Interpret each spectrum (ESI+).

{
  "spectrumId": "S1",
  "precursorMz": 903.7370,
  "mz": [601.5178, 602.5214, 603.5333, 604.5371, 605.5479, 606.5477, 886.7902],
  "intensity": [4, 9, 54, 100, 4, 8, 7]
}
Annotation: Ion formula probably C57H100NaO6+. The call may need more than this one scan. Confidence 0.60. Retention time: 12.0 min.

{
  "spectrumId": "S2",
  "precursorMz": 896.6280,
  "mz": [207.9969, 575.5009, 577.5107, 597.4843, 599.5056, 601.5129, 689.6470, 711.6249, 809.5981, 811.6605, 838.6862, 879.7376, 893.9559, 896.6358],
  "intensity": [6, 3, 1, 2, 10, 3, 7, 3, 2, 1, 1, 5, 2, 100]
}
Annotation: A weak lead: PS 42:1, C48H92NO10P, [M+Na]+. Confidence 0.58. Retention time: 12.1 min.

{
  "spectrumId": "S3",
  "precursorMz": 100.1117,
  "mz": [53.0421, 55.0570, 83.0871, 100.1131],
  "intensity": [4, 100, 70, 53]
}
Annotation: Composition C6H14N+; not identified further. Retention time: 12.2 min.

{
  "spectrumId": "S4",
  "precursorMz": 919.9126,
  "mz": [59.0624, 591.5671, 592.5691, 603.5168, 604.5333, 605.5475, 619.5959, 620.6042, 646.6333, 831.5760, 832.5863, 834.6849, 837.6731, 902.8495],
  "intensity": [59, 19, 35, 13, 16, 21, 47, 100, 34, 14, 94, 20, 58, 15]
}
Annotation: Not annotated. Retention time: 12.2 min.

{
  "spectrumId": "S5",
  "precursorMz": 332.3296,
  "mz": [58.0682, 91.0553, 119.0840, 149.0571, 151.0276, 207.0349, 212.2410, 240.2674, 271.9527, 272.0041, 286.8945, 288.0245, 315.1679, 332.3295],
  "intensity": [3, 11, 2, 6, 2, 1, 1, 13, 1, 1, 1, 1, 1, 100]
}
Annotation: Ion formula probably C23H42N+. The call may need more than this one scan. Confidence 0.69. Retention time: 12.3 min.
Peak assignments: 332.3295 precursor; 240.2674 C16H34N+ (C7H8 lost); 91.0553 C7H7+

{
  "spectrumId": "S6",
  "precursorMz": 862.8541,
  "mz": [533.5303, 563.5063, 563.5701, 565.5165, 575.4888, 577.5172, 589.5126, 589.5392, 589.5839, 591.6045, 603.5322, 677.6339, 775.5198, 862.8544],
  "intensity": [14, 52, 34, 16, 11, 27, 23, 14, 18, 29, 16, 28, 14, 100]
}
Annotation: Ion formula probably C56H112NO4+. Retention time: 12.3 min.

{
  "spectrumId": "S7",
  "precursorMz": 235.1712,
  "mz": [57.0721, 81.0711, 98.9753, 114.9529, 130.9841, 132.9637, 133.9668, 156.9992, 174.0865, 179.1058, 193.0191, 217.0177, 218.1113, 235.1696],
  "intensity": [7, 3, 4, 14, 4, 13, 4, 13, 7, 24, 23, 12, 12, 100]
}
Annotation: Low-mass fragments fit 81.0711 C6H9+. Retention time: 12.4 min.

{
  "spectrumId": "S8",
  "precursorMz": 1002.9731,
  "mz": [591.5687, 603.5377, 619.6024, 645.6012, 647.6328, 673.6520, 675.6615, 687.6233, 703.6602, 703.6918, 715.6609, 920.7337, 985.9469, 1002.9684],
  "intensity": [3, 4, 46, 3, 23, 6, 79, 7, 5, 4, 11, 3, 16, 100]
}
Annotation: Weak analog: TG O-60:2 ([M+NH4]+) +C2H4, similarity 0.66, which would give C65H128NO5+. Retention time: 12.5 min.

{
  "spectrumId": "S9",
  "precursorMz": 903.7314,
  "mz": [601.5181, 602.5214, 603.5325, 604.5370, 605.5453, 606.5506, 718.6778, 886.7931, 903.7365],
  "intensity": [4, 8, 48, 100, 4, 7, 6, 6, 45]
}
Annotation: Ion formula probably C57H100NaO6+. Retention time: 14.1 min.

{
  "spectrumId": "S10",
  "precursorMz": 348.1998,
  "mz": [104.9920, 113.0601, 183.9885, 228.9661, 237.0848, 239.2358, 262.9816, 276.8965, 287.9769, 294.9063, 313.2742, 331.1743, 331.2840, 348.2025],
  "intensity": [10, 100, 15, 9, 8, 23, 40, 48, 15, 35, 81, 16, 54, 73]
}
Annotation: [M+NH4]+ of C16H26O7; a weak lead is Tetraethylene glycol dimethacrylate, C=C(C)C(=O)OCCOCCOCCOCCOC(=O)C(=C)C or something close to it. Some main peaks are unassigned, so the spectrum may be mixed. Retention time: 15.1 min.

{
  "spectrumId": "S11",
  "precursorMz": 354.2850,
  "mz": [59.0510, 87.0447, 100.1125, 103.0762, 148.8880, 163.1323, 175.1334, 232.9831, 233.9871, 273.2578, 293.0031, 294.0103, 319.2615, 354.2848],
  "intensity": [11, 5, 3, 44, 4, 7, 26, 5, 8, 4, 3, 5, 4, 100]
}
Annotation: C17H40NO6+; most likely C17H36O6 as [M+NH4]+. No structure assigned. Confidence 0.82. Retention time: 16.7 min.
Candidates for C17H36O6 [M+NH4]+, with the chance of each: CCCCOCCOCCOCOCCOCCOCCCC (0.35); other (0.65)
Peak assignments: 354.2848 precursor; 175.1334 C9H19O3+ (C8H21NO3 lost); 163.1323 C8H19O3+ (C9H21NO3 lost); 103.0762 C5H11O2+; 87.0447 C4H7O2+

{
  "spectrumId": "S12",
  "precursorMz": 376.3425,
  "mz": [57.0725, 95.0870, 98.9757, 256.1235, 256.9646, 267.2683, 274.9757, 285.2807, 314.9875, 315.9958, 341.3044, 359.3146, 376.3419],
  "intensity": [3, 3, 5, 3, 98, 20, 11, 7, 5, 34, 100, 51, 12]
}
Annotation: A weak lead: MG 18:0, C21H42O4, [M+NH4]+. Confidence 0.63. Retention time: 17.1 min.
Peak assignments: 376.3419 precursor; 359.3146 C21H43O4+ (NH3 lost); 341.3044 C21H41O3+ (H2O + NH3 lost); 285.2807 C18H37O2+ (C3H9NO2 lost); 267.2683 C18H35O+ (C3H11NO3 lost)

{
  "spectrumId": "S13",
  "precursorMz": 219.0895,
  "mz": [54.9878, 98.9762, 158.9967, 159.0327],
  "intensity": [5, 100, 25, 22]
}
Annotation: Likely metal adduct ion. Confidence 0.71. Retention time: 17.5 min.

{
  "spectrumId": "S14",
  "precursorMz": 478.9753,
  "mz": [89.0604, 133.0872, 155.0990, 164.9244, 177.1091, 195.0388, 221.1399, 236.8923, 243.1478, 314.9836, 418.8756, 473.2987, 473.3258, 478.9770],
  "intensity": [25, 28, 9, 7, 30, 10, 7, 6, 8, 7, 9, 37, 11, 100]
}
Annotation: Low-mass fragments fit 89.0604 C4H9O2+. Possible markers: 89.0604 (polyethylene glycol unit). Retention time: 18.0 min.

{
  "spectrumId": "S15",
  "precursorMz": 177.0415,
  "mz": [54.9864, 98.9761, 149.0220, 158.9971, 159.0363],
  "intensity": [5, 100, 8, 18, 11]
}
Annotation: Likely metal adduct ion. Confidence 0.84. Retention time: 18.5 min.

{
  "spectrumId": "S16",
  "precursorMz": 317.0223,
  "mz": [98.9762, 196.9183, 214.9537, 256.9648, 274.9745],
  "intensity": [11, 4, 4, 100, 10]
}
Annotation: Likely inorganic or metal-containing ion. Confidence 0.80. Retention time: 19.1 min.

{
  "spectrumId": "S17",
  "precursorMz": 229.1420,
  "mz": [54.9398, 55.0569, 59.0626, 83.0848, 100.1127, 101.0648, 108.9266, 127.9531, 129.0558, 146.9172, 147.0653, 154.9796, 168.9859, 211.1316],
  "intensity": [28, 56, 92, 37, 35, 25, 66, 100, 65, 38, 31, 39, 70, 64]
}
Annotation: Losses from the precursor: H2O to 211.1316, C6H10O4 to 83.0848. Low-mass fragments fit 100.1127 C6H14N+, 83.0848 C6H11+. Retention time: 19.5 min.

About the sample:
Source: Mus musculus
Run details: method: QTOF positive mode; strain: BL6 (C57BL/6J); time: 36 weeks of age; material: sciatic nerve; treatment: high-fat diet (54% kcal lard); genotype: wild type
Study: Metabolomics Workbench ST000780 - GNPS - High fat diet and sciatic nerves functions
Repository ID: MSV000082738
